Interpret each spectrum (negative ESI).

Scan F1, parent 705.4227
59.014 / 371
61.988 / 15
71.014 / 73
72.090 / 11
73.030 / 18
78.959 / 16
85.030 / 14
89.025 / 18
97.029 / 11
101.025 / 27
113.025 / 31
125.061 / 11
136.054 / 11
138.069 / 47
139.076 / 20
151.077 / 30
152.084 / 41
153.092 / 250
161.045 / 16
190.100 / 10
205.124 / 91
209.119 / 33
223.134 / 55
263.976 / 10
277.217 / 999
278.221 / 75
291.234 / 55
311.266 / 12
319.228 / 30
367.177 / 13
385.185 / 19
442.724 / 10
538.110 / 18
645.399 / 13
By mass alone: 71.014 C3H3O2-, 59.014 C2H3O2-. Energy setting: 27.5.

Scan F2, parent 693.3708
59.014 / 183 C2H3O2-
61.988 / 28
71.014 / 155 C3H3O2-
73.029 / 17
85.030 / 36
87.009 / 26
89.025 / 106 C3H5O3-
93.035 / 32
96.960 / 33
101.025 / 92 C4H5O3-
113.024 / 47 C5H5O3-
119.035 / 27
125.024 / 28
133.030 / 19
134.038 / 30
143.035 / 20
161.046 / 16
173.046 / 60 C7H9O5-
177.020 / 15
178.028 / 34
179.056 / 22
191.056 / 24
195.139 / 132 C12H19O2-
209.118 / 21
211.134 / 21
235.083 / 30
253.093 / 17
275.093 / 49 C15H15O5-
277.218 / 116 C18H29O2-
295.228 / 999 C18H31O3-
296.231 / 104
397.135 / 194 C15H25O12-
398.138 / 16
415.146 / 205 C15H27O13-
449.148 / 30
471.348 / 32
C33H57O15-; most likely C33H58O15 as [M-H]-. No structure assigned. Estimated probability 0.79. Energy setting: 27.5.

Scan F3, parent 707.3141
59.014 / 999 C2H3O2-
71.014 / 90 C3H3O2-
73.029 / 41 C3H5O2-
79.957 / 10
83.014 / 18
85.030 / 50 C4H5O2-
87.009 / 10
89.025 / 12
93.035 / 24
96.960 / 228
99.009 / 19
101.025 / 98 C4H5O3-
113.025 / 34
135.046 / 24
153.092 / 34
159.030 / 10
161.046 / 39
173.046 / 37
179.036 / 10
191.056 / 59 C7H11O6-
205.124 / 10
223.134 / 10
235.119 / 175 C10H19O6-
236.123 / 11
277.129 / 87 C12H21O7-
353.089 / 17
385.189 / 16
Ion formula probably C32H51O17-. Estimated probability 0.83. Energy setting: 27.5.

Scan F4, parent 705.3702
59.014 / 73 C2H3O2-
61.988 / 59
71.014 / 79 C3H3O2-
73.030 / 15
81.035 / 18
83.014 / 17
83.050 / 57 C5H7O-
85.030 / 29
87.009 / 33
89.024 / 34
93.035 / 15
96.960 / 26
101.025 / 37
113.025 / 30
119.035 / 13
135.082 / 14
137.025 / 14
163.113 / 38
165.128 / 14
169.124 / 42 C10H17O2-
171.103 / 50 C9H15O3-
173.045 / 20
191.056 / 17
197.120 / 16
207.103 / 26
209.118 / 999 C12H17O3-
210.122 / 63
225.113 / 24
227.129 / 129 C12H19O4-
235.083 / 27
253.093 / 68 C9H17O8-
289.181 / 22
307.192 / 23
415.146 / 17
445.209 / 14
687.323 / 19
Ion formula probably C34H57O15-. Estimated probability 0.51. Energy setting: 27.5.

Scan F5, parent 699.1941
59.014 / 68 C2H3O2-
71.014 / 171 C3H3O2-
85.029 / 50 C4H5O2-
88.988 / 45 C2HO4-
89.024 / 38 C3H5O3-
96.960 / 52
101.024 / 63 C4H5O3-
108.022 / 79 C6H4O2-•
109.030 / 113 C6H5O2-
113.025 / 45 C5H5O3-
115.004 / 97 C4H3O4-
122.038 / 40 C7H6O2-•
123.009 / 45
123.045 / 130 C7H7O2-
133.030 / 109 C8H5O2-
134.038 / 63 C8H6O2-•
137.025 / 47 C7H5O3-
147.045 / 91 C9H7O2-
151.004 / 46
152.012 / 103 C7H4O4-•
153.020 / 131 C7H5O4-
167.035 / 321 C8H7O4-
241.051 / 115 C14H9O4-
255.067 / 38 C15H11O4-
256.074 / 85 C15H12O4-•
268.074 / 64 C16H12O4-•
269.082 / 142 C16H13O4-
271.097 / 75 C16H15O4-
283.097 / 77
284.106 / 217 C17H16O4-•
296.053 / 62
297.062 / 46 C13H13O8-
299.128 / 85
311.078 / 361 C14H15O8-
583.185 / 43 C30H31O12-
699.193 / 999 precursor
Ion formula probably C34H35O16-. Estimated probability 0.83. Energy setting: 27.5.

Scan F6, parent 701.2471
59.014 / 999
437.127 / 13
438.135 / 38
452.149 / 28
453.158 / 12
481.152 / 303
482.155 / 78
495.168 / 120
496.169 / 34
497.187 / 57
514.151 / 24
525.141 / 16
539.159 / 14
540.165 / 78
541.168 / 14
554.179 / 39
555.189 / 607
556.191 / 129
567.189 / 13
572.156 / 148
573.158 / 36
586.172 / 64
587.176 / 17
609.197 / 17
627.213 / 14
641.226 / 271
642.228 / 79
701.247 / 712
Losses from the precursor: C2H4O2 to 641.226, C6H10O4 to 555.189. By mass alone: 59.014 C2H3O2-. Energy setting: 27.5.

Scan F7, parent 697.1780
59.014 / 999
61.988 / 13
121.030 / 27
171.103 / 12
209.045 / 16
By mass alone: 59.014 C2H3O2-. Candidate ion formulas, none certain: C34H33O16- (score 0.90, explains 92%). If right, neutral C34H34O16, [M-H]-. Energy setting: 27.5.

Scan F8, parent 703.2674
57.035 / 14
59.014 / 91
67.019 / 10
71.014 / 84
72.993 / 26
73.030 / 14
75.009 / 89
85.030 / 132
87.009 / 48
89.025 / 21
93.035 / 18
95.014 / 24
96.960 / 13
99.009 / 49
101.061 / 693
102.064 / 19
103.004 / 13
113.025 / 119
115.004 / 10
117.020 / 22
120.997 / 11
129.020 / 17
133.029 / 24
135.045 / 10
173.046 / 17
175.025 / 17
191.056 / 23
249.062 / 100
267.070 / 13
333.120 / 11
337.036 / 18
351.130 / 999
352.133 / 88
The ion at 351.130 would be the monomer if this is a proton-bound dimer. Candidate ion formulas, none certain: C28H47O20- (score 0.74, explains 98%); C39H44O10P- (score 0.21, explains 98%). Assuming C28H47O20-: fragment formulas: 351.130 C14H23O10-, 249.062 C9H13O8-, 113.025 C5H5O3-, 101.061 C5H9O2-, 99.009 C4H3O3-, 87.009 C3H3O3-, 85.030 C4H5O2-, 75.009 C2H3O3-, 71.014 C3H3O2-, 59.014 C2H3O2-. Energy setting: 27.5.

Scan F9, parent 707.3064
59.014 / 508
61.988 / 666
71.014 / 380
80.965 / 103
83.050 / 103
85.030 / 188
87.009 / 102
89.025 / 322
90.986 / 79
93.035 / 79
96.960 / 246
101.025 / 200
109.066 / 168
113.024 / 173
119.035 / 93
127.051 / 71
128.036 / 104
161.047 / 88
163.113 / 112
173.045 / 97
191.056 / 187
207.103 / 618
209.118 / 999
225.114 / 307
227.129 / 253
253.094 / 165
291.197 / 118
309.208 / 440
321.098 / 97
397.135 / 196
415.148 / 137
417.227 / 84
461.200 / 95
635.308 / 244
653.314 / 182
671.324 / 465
By mass alone: 163.113 C11H15O-, 128.036 C5H6NO3-, 127.051 C5H7N2O2-, 113.024 C5H5O3-, 109.066 C7H9O-, 101.025 C4H5O3-, 93.035 C6H5O-, 89.025 C3H5O3-, 87.009 C3H3O3-, 85.030 C4H5O2-, 83.050 C5H7O-, 71.014 C3H3O2-, 59.014 C2H3O2-. Possible markers: 113.024 (hexuronic acid or hexose fragment), 89.025 (lactate). Energy setting: 27.5.

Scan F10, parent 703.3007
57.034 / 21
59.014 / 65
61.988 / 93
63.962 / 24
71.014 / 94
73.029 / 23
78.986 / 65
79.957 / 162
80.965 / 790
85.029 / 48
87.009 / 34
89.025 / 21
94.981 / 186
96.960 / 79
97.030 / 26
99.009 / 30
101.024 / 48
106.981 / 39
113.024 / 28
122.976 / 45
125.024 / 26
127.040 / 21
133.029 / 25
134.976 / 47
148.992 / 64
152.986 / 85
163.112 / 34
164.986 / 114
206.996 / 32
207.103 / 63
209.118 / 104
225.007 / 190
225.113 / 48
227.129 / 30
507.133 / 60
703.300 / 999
By mass alone: 101.024 C4H5O3-, 85.029 C4H5O2-, 71.014 C3H3O2-, 59.014 C2H3O2-. Energy setting: 27.5.

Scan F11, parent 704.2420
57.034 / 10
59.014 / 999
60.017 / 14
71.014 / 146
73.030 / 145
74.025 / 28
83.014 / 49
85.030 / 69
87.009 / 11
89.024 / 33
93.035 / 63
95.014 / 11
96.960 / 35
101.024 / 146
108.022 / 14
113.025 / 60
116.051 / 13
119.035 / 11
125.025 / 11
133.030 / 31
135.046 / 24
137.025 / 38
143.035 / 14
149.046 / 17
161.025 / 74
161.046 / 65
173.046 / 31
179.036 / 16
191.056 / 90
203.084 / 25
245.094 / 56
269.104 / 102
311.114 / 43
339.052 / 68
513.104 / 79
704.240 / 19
By mass alone: 161.046 C6H9O5-, 113.025 C5H5O3-, 101.024 C4H5O3-, 93.035 C6H5O-, 85.030 C4H5O2-, 73.030 C3H5O2-, 71.014 C3H3O2-, 59.014 C2H3O2-. Energy setting: 27.5.

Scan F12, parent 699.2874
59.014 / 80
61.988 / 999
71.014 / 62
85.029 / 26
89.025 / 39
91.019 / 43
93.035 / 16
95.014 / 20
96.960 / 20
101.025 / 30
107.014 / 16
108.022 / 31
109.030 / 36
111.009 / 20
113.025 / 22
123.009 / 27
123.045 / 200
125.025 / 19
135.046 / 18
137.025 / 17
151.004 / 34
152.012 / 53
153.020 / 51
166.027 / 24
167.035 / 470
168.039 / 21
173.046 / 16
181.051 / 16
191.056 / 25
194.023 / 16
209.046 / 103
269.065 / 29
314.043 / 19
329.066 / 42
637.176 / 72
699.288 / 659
By mass alone: 123.045 C7H7O2-, 71.014 C3H3O2-, 59.014 C2H3O2-. Energy setting: 27.5.

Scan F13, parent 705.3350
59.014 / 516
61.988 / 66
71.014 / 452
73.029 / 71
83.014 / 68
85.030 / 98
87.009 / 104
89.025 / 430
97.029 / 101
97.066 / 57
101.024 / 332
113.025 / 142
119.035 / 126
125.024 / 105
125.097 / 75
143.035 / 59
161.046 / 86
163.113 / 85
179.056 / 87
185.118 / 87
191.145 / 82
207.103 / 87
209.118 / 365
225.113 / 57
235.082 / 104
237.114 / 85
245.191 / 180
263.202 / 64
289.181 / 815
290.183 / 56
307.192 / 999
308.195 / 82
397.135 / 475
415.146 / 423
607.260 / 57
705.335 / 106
Candidate ion formulas, none certain: C33H53O16- (score 0.90, explains 100%). Assuming C33H53O16-: peaks explained: 415.146 C15H27O13-, 397.135 C15H25O12-, 307.192 C18H27O4-, 289.181 C18H25O3-, 263.202 C17H27O2-, 245.191 C17H25O-, 237.114 C13H17O4-, 235.082 C9H15O7-, 225.113 C12H17O4-, 209.118 C12H17O3-, 207.103 C12H15O3-, 191.145 C13H19O-, 185.118 C10H17O3-, 179.056 C6H11O6-, 163.113 C11H15O-, 161.046 C6H9O5-, 143.035 C6H7O4-, 125.097 C8H13O-, 125.024 C6H5O3-, 119.035 C4H7O4-, 113.025 C5H5O3-, 101.024 C4H5O3-, 97.066 C6H9O-, 97.029 C5H5O2-, 89.025 C3H5O3-, 87.009 C3H3O3-, 85.030 C4H5O2-, 83.014 C4H3O2-, 73.029 C3H5O2-, 71.014 C3H3O2-, 59.014 C2H3O2-. Energy setting: 27.5.

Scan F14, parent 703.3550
59.014 / 134 C2H3O2-
61.988 / 79
71.014 / 78 C3H3O2-
80.027 / 24
81.035 / 57 C5H5O-
83.050 / 105 C5H7O-
85.030 / 46 C4H5O2-
89.025 / 53 C3H5O3-
93.035 / 25
96.960 / 38
97.030 / 61 C5H5O2-
101.024 / 66 C4H5O3-
109.066 / 248 C7H9O-
113.025 / 47 C5H5O3-
135.082 / 30
163.113 / 170 C11H15O-
169.124 / 25
181.123 / 50 C11H17O2-
207.103 / 651 C12H15O3-
208.106 / 30
209.118 / 999 C12H17O3-
210.122 / 58
225.113 / 263 C12H17O4-
227.129 / 150 C12H19O4-
235.082 / 36
253.093 / 107 C9H17O8-
399.218 / 68
417.230 / 63 C24H33O6-
443.192 / 33
461.204 / 112 C21H33O11-
635.310 / 151 C33H47O12-
636.313 / 27
653.318 / 122 C33H49O13-
654.324 / 26
671.328 / 257
672.336 / 46
Ion formula probably C34H55O15-. Estimated probability 0.63. Energy setting: 27.5.

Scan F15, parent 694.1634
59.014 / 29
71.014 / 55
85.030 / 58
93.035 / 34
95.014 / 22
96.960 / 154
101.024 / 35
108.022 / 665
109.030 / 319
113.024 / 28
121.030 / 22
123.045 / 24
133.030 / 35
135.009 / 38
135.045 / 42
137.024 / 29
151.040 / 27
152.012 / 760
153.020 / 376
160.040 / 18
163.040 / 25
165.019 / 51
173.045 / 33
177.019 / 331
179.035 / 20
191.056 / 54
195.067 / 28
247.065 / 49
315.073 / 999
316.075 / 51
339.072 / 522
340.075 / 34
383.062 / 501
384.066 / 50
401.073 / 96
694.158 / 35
By mass alone: 109.030 C6H5O2-, 85.030 C4H5O2-, 71.014 C3H3O2-. Energy setting: 27.5.

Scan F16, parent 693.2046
59.014 / 21
61.988 / 20
71.014 / 19
85.030 / 12
93.035 / 519 C6H5O-
94.038 / 21
96.960 / 14
137.025 / 999 C7H5O3-
138.028 / 32
148.053 / 20
163.077 / 13
299.077 / 40 C13H15O8-
495.369 / 11
Ion formula probably C32H37O17-. Estimated probability 0.79. Energy setting: 27.5.

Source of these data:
Species named by the depositors: Phyllostachys edulis
Acquired on: Q Exactive
Study: Reference metabolome of Phyllostachys edulis, several tissues, redundant spectra removed
